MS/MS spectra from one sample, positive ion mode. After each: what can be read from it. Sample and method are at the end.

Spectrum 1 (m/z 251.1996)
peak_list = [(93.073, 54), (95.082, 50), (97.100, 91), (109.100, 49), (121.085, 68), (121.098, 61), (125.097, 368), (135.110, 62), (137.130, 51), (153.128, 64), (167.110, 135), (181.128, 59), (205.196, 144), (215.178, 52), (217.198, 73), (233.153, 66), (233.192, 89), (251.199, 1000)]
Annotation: Ion formula probably C16H27O2+. Estimated probability 0.83. RT 345 s.
Peak assignments: 97.100 C7H13+ loss of C9H14O2 | 109.100 C8H13+ loss of C8H14O2 | 125.097 C8H13O+ loss of C8H14O | 153.128 C10H17O+ loss of C6H10O | 205.196 C15H25+ loss of CH2O2 | 215.178 C16H23+ loss of 2 H2O | 233.192 C16H25O+ loss of H2O | 251.199 precursor
Structure candidates for C16H26O2 [M+H]+, most likely first: 4-(2-cyclopentylethyl)-3-(cyclopentylmethyl)oxetan-2-one, O=C1OC(CCC2CCCC2)C1CC1CCCC1: 0.19 | 4,8,12-trimethyltrideca-2,7,11-trienoic acid, CC(C)=CCCC(C)=CCCC(C)C=CC(=O)O: 0.03 | none of these: 0.78

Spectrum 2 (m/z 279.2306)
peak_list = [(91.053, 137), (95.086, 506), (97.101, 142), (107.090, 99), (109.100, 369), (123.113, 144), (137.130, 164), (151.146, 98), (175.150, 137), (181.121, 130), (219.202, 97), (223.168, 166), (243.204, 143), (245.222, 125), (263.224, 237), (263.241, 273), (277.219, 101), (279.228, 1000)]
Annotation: Losses from the precursor: C4H8 to 223.168. Low-mass fragments fit 97.101 C7H13+. RT 345 s.

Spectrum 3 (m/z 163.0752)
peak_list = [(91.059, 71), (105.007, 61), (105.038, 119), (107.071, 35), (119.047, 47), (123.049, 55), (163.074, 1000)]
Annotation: C10H11O2+; most likely C10H10O2 as [M+H]+. No structure assigned. RT 345 s.

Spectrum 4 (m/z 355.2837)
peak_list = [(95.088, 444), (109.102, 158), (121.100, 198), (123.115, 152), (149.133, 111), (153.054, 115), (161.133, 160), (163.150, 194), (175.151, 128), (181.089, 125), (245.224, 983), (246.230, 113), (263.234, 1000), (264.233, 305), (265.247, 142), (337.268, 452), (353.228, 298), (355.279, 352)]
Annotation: Composition C21H39O4+; not identified further. A better scan would help confirm this. Much of the strong signal is not assigned to this ion. RT 348 s.

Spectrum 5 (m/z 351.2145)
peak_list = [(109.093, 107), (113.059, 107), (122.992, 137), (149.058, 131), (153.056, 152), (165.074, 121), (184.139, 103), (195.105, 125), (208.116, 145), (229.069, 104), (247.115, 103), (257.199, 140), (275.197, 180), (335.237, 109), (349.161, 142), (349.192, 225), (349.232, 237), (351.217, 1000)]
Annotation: Ion formula probably C20H31O5+. A better scan would help confirm this. RT 348 s.

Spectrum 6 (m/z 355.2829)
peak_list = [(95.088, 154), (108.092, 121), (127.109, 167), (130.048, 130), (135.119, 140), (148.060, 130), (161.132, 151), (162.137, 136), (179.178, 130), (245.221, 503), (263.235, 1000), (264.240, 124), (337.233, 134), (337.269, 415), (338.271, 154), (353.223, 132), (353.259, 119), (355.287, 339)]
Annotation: Likely the lipid MG 18:2 (C21H38O4, [M+H]+). RT 351 s.

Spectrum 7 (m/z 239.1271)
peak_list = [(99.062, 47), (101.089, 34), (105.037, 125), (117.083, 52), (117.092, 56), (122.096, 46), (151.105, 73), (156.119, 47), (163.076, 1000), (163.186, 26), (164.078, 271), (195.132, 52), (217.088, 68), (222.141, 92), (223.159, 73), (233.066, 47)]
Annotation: C13H19O4+; most likely C13H18O4 as [M+H]+. No structure assigned. Likely class: Benzene and substituted derivatives. A better scan would help confirm this. Estimated probability 0.93. RT 352 s.
Peak assignments: 117.092 C6H13O2+ loss of C7H6O2 | 163.076 C10H11O2+ loss of C3H8O2
Structure candidates for C13H18O4 [M+H]+, most likely first: 1-(2-hydroxypropoxy)propan-2-yl benzoate, CC(O)COCC(C)OC(=O)c1ccccc1: 0.17 | 1-(1-hydroxypropan-2-yloxy)propan-2-yl benzoate, CC(CO)OCC(C)OC(=O)c1ccccc1: 0.08 | 2-(2-hydroxypropoxy)propyl benzoate, CC(O)COC(C)COC(=O)c1ccccc1: 0.08 | 3-(3-hydroxypropoxy)propyl benzoate, O=C(OCCCOCCCO)c1ccccc1: 0.05 | 2-(1-hydroxypropan-2-yloxy)propyl benzoate, CC(CO)OC(C)COC(=O)c1ccccc1: 0.04 | none of these: 0.58

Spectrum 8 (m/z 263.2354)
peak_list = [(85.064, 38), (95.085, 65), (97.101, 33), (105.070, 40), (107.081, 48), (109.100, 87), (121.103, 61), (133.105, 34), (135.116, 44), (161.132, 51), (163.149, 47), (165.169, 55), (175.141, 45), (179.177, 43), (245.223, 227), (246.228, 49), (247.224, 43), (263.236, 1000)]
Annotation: Composition C18H31O+; not identified further. RT 364 s.

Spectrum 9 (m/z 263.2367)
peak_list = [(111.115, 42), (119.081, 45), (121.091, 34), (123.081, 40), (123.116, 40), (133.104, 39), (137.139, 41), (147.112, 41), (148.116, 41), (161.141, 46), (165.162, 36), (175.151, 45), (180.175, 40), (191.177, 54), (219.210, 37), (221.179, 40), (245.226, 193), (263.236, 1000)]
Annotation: Composition C18H31O+; not identified further. RT 369 s.

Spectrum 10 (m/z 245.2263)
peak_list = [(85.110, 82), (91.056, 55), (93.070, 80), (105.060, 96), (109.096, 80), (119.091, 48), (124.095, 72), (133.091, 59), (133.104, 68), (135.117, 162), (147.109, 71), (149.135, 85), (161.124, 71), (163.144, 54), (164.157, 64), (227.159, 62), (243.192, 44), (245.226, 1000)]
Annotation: Ion formula probably C18H29+. Another ion of the same compound would help confirm this. RT 373 s.

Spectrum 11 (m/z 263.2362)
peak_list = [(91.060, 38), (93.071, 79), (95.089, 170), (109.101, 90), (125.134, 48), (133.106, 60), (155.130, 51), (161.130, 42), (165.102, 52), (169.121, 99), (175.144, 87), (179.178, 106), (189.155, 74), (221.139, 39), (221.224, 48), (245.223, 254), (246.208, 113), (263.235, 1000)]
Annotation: Ion formula probably C18H31O+. RT 376 s.

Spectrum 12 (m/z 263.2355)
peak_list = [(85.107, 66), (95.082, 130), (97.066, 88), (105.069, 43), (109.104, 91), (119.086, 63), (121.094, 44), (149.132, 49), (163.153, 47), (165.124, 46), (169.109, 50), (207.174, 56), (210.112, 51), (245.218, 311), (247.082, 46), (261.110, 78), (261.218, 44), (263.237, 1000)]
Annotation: Ion formula probably C18H31O+. RT 378 s.

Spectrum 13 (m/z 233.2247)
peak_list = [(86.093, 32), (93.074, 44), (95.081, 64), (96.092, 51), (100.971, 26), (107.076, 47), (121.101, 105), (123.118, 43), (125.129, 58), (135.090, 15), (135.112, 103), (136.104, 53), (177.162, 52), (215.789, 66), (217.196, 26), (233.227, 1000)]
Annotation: Composition C17H29+; not identified further. A better scan would help confirm this. RT 385 s.

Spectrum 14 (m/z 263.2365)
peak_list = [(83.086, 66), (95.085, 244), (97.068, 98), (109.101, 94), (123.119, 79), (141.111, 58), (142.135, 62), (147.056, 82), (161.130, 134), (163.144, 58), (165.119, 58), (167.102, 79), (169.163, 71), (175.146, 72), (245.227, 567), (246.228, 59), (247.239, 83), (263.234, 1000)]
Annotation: Composition C18H31O+; not identified further. Estimated probability 0.98. RT 386 s.
Peak assignments: 83.086 C6H11+ loss of C12H20O | 95.085 C7H11+ loss of C11H20O | 109.101 C8H13+ loss of C10H18O | 175.146 C13H19+ loss of C5H12O | 245.227 C18H29+ loss of H2O | 263.234 precursor

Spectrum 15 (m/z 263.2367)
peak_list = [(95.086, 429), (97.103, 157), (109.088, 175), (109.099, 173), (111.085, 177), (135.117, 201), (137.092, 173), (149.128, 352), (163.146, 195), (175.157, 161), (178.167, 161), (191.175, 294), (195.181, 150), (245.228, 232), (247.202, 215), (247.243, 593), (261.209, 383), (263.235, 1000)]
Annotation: Composition C18H31O+; not identified further. RT 388 s.

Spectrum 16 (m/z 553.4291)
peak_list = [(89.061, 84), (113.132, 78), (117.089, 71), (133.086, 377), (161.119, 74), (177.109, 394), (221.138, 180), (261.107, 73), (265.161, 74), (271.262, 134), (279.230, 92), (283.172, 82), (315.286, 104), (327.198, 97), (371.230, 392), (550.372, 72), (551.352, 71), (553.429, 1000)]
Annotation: Ion formula probably C29H61O9+. Estimated probability 0.56. RT 396 s.
Peak assignments: 89.061 C4H9O2+ | 113.132 C8H17+ | 133.086 C6H13O3+ | 221.138 C10H21O5+ | 271.262 C17H35O2+ | 279.230 C18H31O2+ | 327.198 C14H31O8+ | 371.230 C16H35O9+ loss of C13H26 | 553.429 precursor
Structure candidates for C29H60O9 [M+H]+, most likely first: CCCCCCCCCCCCCOCCOCCOCCOCCOCCOCCOCCOCCO: 0.06 | CC(C)CCCCCCCCCCOCCOCCOCCOCCOCCOCCOCCOCCO: 0.04 | none of these: 0.90

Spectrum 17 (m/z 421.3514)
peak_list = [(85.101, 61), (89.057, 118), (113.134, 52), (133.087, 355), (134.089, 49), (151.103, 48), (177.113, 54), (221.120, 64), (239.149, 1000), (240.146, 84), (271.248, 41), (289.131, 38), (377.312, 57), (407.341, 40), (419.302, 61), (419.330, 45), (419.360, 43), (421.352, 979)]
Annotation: C23H49O6+; most likely C23H48O6 as [M+H]+. No structure assigned. Estimated probability 0.75. RT 398 s.
Peak assignments: 85.101 C6H13+ | 113.134 C8H17+ | 239.149 C10H23O6+ loss of C13H26 | 407.341 C22H47O6+ loss of CH2 | 421.352 precursor
Structure candidates for C23H48O6 [M+H]+, most likely first: 2-[2-[2-[2-(2-tridecoxyethoxy)ethoxy]ethoxy]ethoxy]ethanol, CCCCCCCCCCCCCOCCOCCOCCOCCOCCO: 0.10 | CCCCCCCCCC(CCC)OCCOCCOCCOCCOCCO: 0.03 | none of these: 0.87

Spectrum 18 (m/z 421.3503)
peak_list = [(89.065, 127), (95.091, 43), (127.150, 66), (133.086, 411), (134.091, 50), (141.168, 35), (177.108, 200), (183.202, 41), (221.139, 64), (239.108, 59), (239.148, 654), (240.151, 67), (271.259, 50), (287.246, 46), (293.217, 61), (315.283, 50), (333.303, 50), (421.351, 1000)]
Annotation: C23H49O6+; most likely C23H48O6 as [M+H]+. No structure assigned. A better scan would help confirm this. Estimated probability 0.83. RT 399 s.
Peak assignments: 239.148 C10H23O6+ loss of C13H26 | 333.303 C19H41O4+ loss of C4H8O2 | 421.351 precursor
Structure candidates for C23H48O6 [M+H]+, most likely first: 2-[2-[2-[2-(2-tridecoxyethoxy)ethoxy]ethoxy]ethoxy]ethanol, CCCCCCCCCCCCCOCCOCCOCCOCCOCCO: 0.30 | CCCCCCCOCCOCCOCCOCCOCCOCCCCCC: 0.05 | CCCCCCCCOCCOCCOCCOCCOCCOCCCCC: 0.04 | CCCCCCCC(CCCCC)OCCOCCOCCOCCOCCO: 0.03 | none of these: 0.58

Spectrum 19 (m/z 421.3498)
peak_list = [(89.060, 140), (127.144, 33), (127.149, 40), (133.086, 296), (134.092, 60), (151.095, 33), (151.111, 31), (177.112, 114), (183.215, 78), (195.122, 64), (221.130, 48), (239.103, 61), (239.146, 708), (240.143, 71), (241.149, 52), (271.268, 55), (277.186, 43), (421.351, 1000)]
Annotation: Ion formula probably C23H49O6+. A better scan would help confirm this. RT 400 s.

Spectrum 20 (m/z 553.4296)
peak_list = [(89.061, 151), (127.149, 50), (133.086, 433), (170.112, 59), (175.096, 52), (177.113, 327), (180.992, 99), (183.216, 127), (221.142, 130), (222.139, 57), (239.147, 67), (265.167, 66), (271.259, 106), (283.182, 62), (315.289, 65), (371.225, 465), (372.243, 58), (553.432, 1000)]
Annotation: Ion formula probably C29H61O9+. Likely class: Organooxygen compounds. Estimated probability 0.81. RT 405 s.
Peak assignments: 89.061 C4H9O2+ | 127.149 C9H19+ | 133.086 C6H13O3+ | 175.096 C8H15O4+ | 177.113 C8H17O4+ | 239.147 C10H23O6+ | 265.167 C12H25O6+ | 315.289 C19H39O3+ | 371.225 C16H35O9+ loss of C13H26 | 553.432 precursor
Structure candidates for C29H60O9 [M+H]+, most likely first: CCCCCCCCCCCCCOCCOCCOCCOCCOCCOCCOCCOCCO: 0.10 | CC(C)CCCCCCCCCCOCCOCCOCCOCCOCCOCCOCCOCCO: 0.05 | none of these: 0.85

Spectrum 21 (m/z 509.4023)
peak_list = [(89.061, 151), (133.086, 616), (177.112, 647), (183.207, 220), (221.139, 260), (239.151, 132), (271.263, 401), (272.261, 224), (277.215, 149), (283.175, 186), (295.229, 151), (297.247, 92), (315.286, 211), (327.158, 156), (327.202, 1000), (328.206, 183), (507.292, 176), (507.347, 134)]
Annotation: Ion formula probably C27H57O8+. A better scan would help confirm this. Estimated probability 0.76. RT 406 s.
Peak assignments: 239.151 C10H23O6+ | 271.263 C17H35O2+ | 277.215 C18H29O2+ | 283.175 C12H27O7+ | 315.286 C19H39O3+ loss of C8H18O5 | 327.202 C14H31O8+ loss of C13H26
Structure candidates for C27H56O8 [M+H]+, most likely first: CCCCCCCC(CCCCC)OCCOCCOCCOCCOCCOCCOCCO: 0.04 | CCCCCCCCCCCCCOCCOCCOCCOCCOCCOCCOCCO: 0.04 | CCCCCCCCC(CCCC)OCCOCCOCCOCCOCCOCCOCCO: 0.04 | CC(C)CCCCCCCCCCOCCOCCOCCOCCOCCOCCOCCO: 0.03 | none of these: 0.85

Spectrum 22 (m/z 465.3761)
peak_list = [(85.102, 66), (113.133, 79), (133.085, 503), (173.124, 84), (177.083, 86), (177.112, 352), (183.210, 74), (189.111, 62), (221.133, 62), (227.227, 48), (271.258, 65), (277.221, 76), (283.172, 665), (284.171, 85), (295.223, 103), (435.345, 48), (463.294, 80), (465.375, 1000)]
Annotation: Ion formula probably C25H53O7+. Estimated probability 0.57. RT 407 s.
Peak assignments: 85.102 C6H13+ | 113.133 C8H17+ | 183.210 C13H27+ | 189.111 C9H17O4+ | 283.172 C12H27O7+ loss of C13H26 | 465.375 precursor
Structure candidates for C25H52O7 [M+H]+, most likely first: CCCCCCCCCCCCCOCCOCCOCCOCCOCCOCCO: 0.20 | CCCCCCCCOCCOCCOCCOCCOCCOCCOCCCCC: 0.05 | CCCCCCCCC(CCCC)OCCOCCOCCOCCOCCOCCO: 0.05 | CCCCCCCOCCOCCOCCOCCOCCOCCOCCCCCC: 0.05 | CCCCCCCC(CCCCC)OCCOCCOCCOCCOCCOCCO: 0.04 | none of these: 0.61

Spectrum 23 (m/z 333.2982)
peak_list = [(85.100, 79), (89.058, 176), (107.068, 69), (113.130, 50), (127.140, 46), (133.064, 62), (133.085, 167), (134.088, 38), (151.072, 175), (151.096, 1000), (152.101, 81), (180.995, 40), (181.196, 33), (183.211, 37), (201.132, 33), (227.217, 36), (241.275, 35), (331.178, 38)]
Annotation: C19H41O4+; most likely C19H40O4 as [M+H]+. No structure assigned. A better scan would help confirm this. Estimated probability 0.83. RT 408 s.
Peak assignments: 85.100 C6H13+ | 151.096 C6H15O4+ loss of C13H26
Structure candidates for C19H40O4 [M+H]+, most likely first: 2-[2-(2-tridecoxyethoxy)ethoxy]ethanol, CCCCCCCCCCCCCOCCOCCOCCO: 0.35 | 2-[2-(2-tridecan-6-yloxyethoxy)ethoxy]ethanol, CCCCCCCC(CCCCC)OCCOCCOCCO: 0.04 | 2-[2-[2-(2-pentyloctoxy)ethoxy]ethoxy]ethanol, CCCCCCC(CCCCC)COCCOCCOCCO: 0.04 | none of these: 0.57

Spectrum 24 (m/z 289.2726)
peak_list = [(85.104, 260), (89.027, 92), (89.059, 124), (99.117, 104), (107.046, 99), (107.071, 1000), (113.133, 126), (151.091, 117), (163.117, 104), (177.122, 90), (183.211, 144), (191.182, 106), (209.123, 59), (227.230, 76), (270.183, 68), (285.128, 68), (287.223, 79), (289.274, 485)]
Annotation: C17H37O3+; most likely C17H36O3 as [M+H]+. No structure assigned. A better scan would help confirm this. Estimated probability 0.89. RT 409 s.
Peak assignments: 99.117 C7H15+ loss of C10H22O3 | 107.071 C4H11O3+ loss of C13H26 | 113.133 C8H17+ loss of C9H20O3 | 183.211 C13H27+ loss of C4H10O3 | 289.274 precursor
Structure candidates for C17H36O3 [M+H]+, most likely first: 2-(2-tridecoxyethoxy)ethanol, CCCCCCCCCCCCCOCCOCCO: 0.10 | none of these: 0.90

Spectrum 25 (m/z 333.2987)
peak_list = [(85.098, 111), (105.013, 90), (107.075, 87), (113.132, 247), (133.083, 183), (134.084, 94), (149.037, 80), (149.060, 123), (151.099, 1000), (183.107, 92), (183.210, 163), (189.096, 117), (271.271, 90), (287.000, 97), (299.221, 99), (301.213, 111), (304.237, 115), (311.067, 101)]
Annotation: Ion formula probably C19H41O4+. Much of the strong signal is not assigned to this ion. RT 412 s.

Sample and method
Sample origin: Homo sapiens
Acquired on: maXis
Sample metadata: method: reverse phase C18, positive ESI, maXis II; material: skin swab; treatment: decomposition of donor body outdoors; clinical group: deceased; extract: 80% methanol
Data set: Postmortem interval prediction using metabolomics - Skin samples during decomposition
